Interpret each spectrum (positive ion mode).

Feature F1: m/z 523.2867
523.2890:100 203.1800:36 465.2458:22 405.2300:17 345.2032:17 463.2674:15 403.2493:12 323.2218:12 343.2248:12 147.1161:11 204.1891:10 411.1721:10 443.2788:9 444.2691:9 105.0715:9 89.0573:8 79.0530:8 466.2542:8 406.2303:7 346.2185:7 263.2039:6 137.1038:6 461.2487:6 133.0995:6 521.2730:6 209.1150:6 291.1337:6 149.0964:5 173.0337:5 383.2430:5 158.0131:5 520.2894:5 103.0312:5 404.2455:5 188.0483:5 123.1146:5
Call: Precursor loses C6H12O6 to 343.2248. Peaks explained: 403.2493 C24H35O5+, 345.2032 C19H30NaO4+, 323.2218 C19H31O4+, 203.1800 C15H23+. Best ion formula, uncertain: C26H44NaO9+. Retention 5.8 min.

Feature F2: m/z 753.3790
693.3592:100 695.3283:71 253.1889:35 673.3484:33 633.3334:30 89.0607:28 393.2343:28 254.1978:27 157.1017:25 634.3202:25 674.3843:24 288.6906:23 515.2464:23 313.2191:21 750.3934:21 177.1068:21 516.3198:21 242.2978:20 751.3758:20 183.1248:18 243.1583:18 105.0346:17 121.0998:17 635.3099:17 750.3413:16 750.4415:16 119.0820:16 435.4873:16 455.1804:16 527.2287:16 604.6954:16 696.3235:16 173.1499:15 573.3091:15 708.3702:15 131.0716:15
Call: Precursor loses C2H4O2 to 693.3592. Small ions: 157.1017 C12H13+. No confident formula. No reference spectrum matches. Retention 5.8 min.

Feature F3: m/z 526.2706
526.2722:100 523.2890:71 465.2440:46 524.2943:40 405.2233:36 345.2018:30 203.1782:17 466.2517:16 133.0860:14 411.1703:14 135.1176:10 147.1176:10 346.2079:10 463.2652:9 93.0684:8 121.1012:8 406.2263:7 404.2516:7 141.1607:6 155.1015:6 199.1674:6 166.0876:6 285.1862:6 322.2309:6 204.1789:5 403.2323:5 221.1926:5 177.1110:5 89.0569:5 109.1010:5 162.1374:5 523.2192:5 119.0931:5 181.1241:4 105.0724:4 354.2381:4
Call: Small ions: 135.1176 C10H15+, 133.0860 C6H13O3+, 121.1012 C9H13+. Commonly read as 133.0860 (polyethylene glycol unit), though other structures fit. No confident formula. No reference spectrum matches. Retention 5.8 min.

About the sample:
Sample origin: Homo sapiens
Instrument: maXis impact HD
Extract: 90% ethanol-water
Method: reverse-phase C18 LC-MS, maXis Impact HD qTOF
Material: stool (fecal swab)
Title: American Gut Phase 1 - Metabolomics
